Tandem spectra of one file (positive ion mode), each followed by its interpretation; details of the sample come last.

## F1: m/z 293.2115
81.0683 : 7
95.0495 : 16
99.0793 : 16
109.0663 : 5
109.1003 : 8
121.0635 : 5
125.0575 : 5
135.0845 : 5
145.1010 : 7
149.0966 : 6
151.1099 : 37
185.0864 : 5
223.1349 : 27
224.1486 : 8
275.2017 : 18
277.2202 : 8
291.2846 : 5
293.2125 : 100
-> Low-mass fragments fit 145.1010 C11H13+, 95.0495 C6H7O+. Observed at 4.9 min.

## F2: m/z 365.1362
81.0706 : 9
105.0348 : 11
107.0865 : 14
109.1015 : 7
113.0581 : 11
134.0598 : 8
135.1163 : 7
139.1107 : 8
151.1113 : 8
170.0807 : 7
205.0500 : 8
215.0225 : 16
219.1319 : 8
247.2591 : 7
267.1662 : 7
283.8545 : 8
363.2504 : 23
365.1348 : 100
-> Tentative composition C20H22NaO5+. A better scan would help confirm this. Observed at 4.9 min.

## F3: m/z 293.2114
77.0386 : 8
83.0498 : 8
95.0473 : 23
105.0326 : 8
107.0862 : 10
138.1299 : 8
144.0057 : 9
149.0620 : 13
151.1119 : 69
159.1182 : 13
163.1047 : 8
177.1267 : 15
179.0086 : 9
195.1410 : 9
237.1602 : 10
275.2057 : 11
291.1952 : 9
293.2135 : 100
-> Low-mass fragments fit 151.1119 C10H15O+, 77.0386 C6H5+. Observed at 4.9 min.

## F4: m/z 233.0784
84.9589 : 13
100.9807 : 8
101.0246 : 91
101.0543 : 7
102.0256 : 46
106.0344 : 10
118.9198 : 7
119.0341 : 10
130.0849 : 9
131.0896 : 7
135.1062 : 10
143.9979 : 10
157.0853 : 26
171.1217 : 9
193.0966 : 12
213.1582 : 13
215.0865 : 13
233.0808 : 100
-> Low-mass fragments fit 157.0853 C8H13O3+, 119.0341 C4H7O4+. Observed at 4.9 min.

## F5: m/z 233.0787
82.9813 : 5
84.9583 : 5
101.0235 : 65 [C4H5O3+ (C7H9NaO lost)]
101.0948 : 6
102.0287 : 5
105.0330 : 7 [C7H5O+ (C4H9NaO3 lost)]
119.0495 : 7 [C8H7O+ (C3H7NaO3 lost)]
120.0557 : 8
153.1274 : 5
179.0009 : 4
197.0135 : 7
213.9933 : 7
215.0287 : 5
233.0787 : 100 [C11H14NaO4+ (precursor)]
-> Tentative composition C11H14NaO4+. A better scan would help confirm this. Confidence 0.78. Observed at 5.0 min.
Chance of each structure for C11H14O4 [M+Na]+: COc1ccc(CCC(=O)O)cc1OC (7%); 3,4-Diethoxybenzoic acid, CCOc1ccc(C(=O)O)cc1OCC (3%); 2-(4-hydroxy-3-methoxyphenyl)ethyl acetate, COc1cc(CCOC(C)=O)ccc1O (3%); none of these (87%)

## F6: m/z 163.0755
84.9605 : 7
91.0527 : 10
105.0330 : 67 [C7H5O+ (C3H6O lost)]
106.0352 : 7
116.0349 : 10
119.0470 : 35
145.0632 : 5
147.0102 : 3
163.0740 : 100 [C10H11O2+ (precursor)]
-> The ion is C10H11O2+. A better scan would help confirm this. Confidence 0.98. Observed at 5.0 min.
Chance of each structure for C10H10O2 [M+H]+: Benzoylacetone, CC(=O)CC(=O)c1ccccc1 (7%); Spiro[bicyclo[4.2.0]octa-1,3,5-triene-7,2'-[1,3]dioxolane], c1ccc2c(c1)CC21OCCO1 (6%); Allyl benzoate, C=CCOC(=O)c1ccccc1 (4%); none of these (83%)

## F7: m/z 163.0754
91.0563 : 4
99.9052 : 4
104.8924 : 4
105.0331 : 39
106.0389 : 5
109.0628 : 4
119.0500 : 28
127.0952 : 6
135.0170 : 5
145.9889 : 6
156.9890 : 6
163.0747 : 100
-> The ion is C10H11O2+. A better scan would help confirm this. Observed at 5.0 min.

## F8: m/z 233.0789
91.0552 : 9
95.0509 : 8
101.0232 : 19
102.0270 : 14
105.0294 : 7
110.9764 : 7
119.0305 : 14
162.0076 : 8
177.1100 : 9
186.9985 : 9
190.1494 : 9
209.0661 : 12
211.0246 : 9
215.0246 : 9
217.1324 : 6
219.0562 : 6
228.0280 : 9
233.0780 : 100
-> Tentative composition C11H14NaO4+. A better scan would help confirm this. Observed at 5.0 min.

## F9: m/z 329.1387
77.0365 : 2
91.0538 : 17 [C7H7+]
99.0432 : 3
105.0338 : 16 [C7H5O+]
119.0484 : 56 [C8H7O+]
119.0881 : 2
120.0523 : 3
149.0601 : 100 [C9H9O2+ (C10H12O3 lost)]
150.0653 : 4
163.0755 : 77 [C10H11O2+ (C9H10O3 lost)]
164.0800 : 7
174.1504 : 4
176.0404 : 3
215.1349 : 3
219.0674 : 2
252.9971 : 3
311.0056 : 3
313.2749 : 3
-> [M+H]+ of C19H20O5; best candidate, uncertain: 2-(2-benzoyloxyethoxy)ethyl 4-methylbenzoate, Cc1ccc(C(=O)OCCOCCOC(=O)c2ccccc2)cc1. Class: Benzene and substituted derivatives. Confidence 0.59. Observed at 5.0 min.
Chance of each structure for C19H20O5 [M+H]+: 2-(2-benzoyloxyethoxy)ethyl 4-methylbenzoate, Cc1ccc(C(=O)OCCOCCOC(=O)c2ccccc2)cc1 (59%); none of these (41%)

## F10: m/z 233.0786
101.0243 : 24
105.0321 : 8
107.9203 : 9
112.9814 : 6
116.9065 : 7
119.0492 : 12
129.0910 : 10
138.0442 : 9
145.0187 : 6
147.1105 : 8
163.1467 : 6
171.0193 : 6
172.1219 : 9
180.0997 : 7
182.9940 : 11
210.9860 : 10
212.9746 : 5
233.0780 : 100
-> Tentative composition C11H14NaO4+. A better scan would help confirm this. Observed at 5.0 min.

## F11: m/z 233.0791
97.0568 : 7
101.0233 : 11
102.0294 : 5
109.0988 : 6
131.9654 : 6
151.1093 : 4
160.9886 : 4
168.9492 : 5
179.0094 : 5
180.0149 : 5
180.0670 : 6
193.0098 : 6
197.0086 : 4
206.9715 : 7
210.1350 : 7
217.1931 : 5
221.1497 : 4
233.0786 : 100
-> Tentative composition C11H14NaO4+. A better scan would help confirm this. Observed at 5.1 min.

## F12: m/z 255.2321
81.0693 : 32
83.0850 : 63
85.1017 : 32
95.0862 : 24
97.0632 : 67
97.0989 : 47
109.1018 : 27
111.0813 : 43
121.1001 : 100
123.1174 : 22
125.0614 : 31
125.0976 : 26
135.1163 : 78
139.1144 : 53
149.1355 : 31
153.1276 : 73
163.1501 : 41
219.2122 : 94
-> The ion is C16H31O2+. Observed at 5.1 min.

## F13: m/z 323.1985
105.0325 : 3
109.0039 : 13 [C2H6O3P+]
136.9993 : 100 [C3H6O4P+ (C12H26O lost)]
138.0023 : 4
139.0090 : 3
155.0097 : 15 [C3H8O5P+ (C12H24 lost)]
156.0121 : 2
193.0618 : 7 [C7H14O4P+ (C8H18O lost)]
211.0727 : 29 [C7H16O5P+ (C8H16 lost)]
267.1356 : 9 [C11H24O5P+ (C4H8 lost)]
323.1977 : 4 [C15H32O5P+ (precursor)]
-> Likely butyl 3-dibutoxyphosphorylpropanoate, CCCCOC(=O)CCP(=O)(OCCCC)OCCCC (C15H31O5P, [M+H]+). Class: Organic phosphonic acids and derivatives. Confidence 0.73. Observed at 5.1 min.
Chance of each structure for C15H31O5P [M+H]+: butyl 3-dibutoxyphosphorylpropanoate, CCCCOC(=O)CCP(=O)(OCCCC)OCCCC (73%); none of these (27%)

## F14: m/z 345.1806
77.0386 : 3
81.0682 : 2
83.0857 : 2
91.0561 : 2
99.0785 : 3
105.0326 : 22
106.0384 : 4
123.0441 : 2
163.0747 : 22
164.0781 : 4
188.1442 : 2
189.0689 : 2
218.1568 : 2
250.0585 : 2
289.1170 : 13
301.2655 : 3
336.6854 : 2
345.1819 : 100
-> Losses from the precursor: C4H8 to 289.1170. Low-mass fragments fit 123.0441 C7H7O2+, 83.0857 C6H11+, 77.0386 C6H5+. Observed at 5.1 min.

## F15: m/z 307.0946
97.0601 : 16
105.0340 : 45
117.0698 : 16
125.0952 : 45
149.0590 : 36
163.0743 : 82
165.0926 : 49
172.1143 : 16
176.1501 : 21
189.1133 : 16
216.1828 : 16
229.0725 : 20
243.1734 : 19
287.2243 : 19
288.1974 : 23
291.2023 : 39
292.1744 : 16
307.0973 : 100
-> Low-mass fragments fit 117.0698 C9H9+. Observed at 5.1 min.

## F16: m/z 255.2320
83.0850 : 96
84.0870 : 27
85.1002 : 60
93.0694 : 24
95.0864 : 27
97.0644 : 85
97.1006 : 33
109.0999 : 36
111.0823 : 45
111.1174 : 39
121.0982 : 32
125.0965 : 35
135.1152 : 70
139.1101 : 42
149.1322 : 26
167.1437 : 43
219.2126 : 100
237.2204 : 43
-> The ion is C16H31O2+. A better scan would help confirm this. Observed at 5.1 min.

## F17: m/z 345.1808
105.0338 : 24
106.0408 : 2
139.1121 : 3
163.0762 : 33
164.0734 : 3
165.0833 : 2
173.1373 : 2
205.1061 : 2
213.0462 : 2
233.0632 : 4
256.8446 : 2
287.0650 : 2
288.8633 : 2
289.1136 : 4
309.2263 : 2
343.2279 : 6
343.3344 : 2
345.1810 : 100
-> Tentative composition C15H31NaO5P+. Another ion of the same compound would help confirm this. Observed at 5.1 min.

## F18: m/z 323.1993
98.9830 : 4
109.0045 : 20 [C2H6O3P+]
114.0591 : 4
136.9995 : 100 [C3H6O4P+ (C12H26O lost)]
137.0984 : 4
155.0088 : 23
155.1114 : 4
161.0973 : 5
167.0847 : 9
178.0746 : 4
194.0699 : 5
211.0732 : 34 [C7H16O5P+ (C8H16 lost)]
212.0746 : 8
255.1950 : 4
267.1360 : 10 [C11H24O5P+ (C4H8 lost)]
304.0838 : 4
321.2068 : 4
321.3187 : 5
-> [M+H]+ of C15H31O5P; best candidate, uncertain: butyl 3-dibutoxyphosphorylpropanoate, CCCCOC(=O)CCP(=O)(OCCCC)OCCCC. Class: Organic phosphonic acids and derivatives. Confidence 0.67. Observed at 5.1 min.
Chance of each structure for C15H31O5P [M+H]+: butyl 3-dibutoxyphosphorylpropanoate, CCCCOC(=O)CCP(=O)(OCCCC)OCCCC (67%); none of these (33%)

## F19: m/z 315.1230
77.0423 : 2
105.0323 : 27 [C7H5O+ benzoyl]
106.0360 : 2
149.0592 : 100 [C9H9O2+ (piece *CCOC(=O)c1ccccc1)]
150.0634 : 12
151.0672 : 2
266.2828 : 2
284.2958 : 5
296.2963 : 3
-> Likely Diethylene glycol dibenzoate, O=C(OCCOCCOC(=O)c1ccccc1)c1ccccc1 (C18H18O5, [M+H]+). A better scan would help confirm this. Confidence 0.87. Observed at 5.2 min.
Chance of each structure for C18H18O5 [M+H]+: Diethylene glycol dibenzoate, O=C(OCCOCCOC(=O)c1ccccc1)c1ccccc1 (87%); none of these (13%)

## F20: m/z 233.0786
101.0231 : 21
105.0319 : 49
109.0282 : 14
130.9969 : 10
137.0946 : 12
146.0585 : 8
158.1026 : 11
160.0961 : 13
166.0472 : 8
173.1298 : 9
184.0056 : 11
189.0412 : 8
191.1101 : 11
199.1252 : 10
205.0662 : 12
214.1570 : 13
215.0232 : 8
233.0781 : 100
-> Tentative composition C11H14NaO4+. A better scan would help confirm this. Observed at 5.2 min.

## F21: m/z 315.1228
105.0329 : 20 [C7H5O+ benzoyl]
106.0361 : 4
149.0229 : 2
149.0591 : 100 [C9H9O2+ (piece *CCOC(=O)c1ccccc1)]
150.0626 : 5
268.3014 : 2
284.2926 : 3
296.2958 : 5
313.1823 : 3
313.2373 : 8
-> Likely Diethylene glycol dibenzoate, O=C(OCCOCCOC(=O)c1ccccc1)c1ccccc1 (C18H18O5, [M+H]+). A better scan would help confirm this. Confidence 0.87. Observed at 5.2 min.
Chance of each structure for C18H18O5 [M+H]+: Diethylene glycol dibenzoate, O=C(OCCOCCOC(=O)c1ccccc1)c1ccccc1 (87%); none of these (13%)

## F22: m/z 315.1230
105.0320 : 23
106.0362 : 3
149.0595 : 100 [C9H9O2+ (piece *CCOC(=O)c1ccccc1)]
150.0628 : 8
279.2196 : 2
284.2987 : 6
296.2935 : 3
313.2343 : 19
-> Likely Diethylene glycol dibenzoate, O=C(OCCOCCOC(=O)c1ccccc1)c1ccccc1 (C18H18O5, [M+H]+). A better scan would help confirm this. Confidence 0.87. Observed at 5.2 min.
Chance of each structure for C18H18O5 [M+H]+: Diethylene glycol dibenzoate, O=C(OCCOCCOC(=O)c1ccccc1)c1ccccc1 (87%); none of these (13%)

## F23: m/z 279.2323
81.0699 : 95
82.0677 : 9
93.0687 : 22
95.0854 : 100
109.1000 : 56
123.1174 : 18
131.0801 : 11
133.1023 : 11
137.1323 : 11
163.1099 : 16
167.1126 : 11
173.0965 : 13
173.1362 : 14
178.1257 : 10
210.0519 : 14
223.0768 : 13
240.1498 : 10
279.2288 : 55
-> Low-mass fragments fit 137.1323 C10H17+, 95.0854 C7H11+, 81.0699 C6H9+. Observed at 5.2 min.

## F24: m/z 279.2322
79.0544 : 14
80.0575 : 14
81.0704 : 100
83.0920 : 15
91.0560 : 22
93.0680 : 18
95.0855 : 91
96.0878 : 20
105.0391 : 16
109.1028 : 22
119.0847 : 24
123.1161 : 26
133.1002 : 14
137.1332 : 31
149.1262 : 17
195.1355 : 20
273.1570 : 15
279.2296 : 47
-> The ion is C18H31O2+. Observed at 5.2 min.

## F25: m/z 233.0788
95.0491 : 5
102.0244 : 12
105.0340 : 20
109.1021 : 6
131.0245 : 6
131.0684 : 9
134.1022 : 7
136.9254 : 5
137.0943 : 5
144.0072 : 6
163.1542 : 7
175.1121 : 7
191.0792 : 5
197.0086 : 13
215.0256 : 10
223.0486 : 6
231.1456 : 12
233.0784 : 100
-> Tentative composition C11H14NaO4+. A better scan would help confirm this. Observed at 5.2 min.

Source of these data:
Organism: Homo sapiens
Acquired on: maXis
Preparation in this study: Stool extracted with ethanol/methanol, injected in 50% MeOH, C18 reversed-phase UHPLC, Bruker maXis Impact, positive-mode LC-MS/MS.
Extract: ethanol extraction
Material: stool
Recent antibiotic use: <1 week
Dataset: CMI - UVA Fecal Metabolomics 10.11.2018
MassIVE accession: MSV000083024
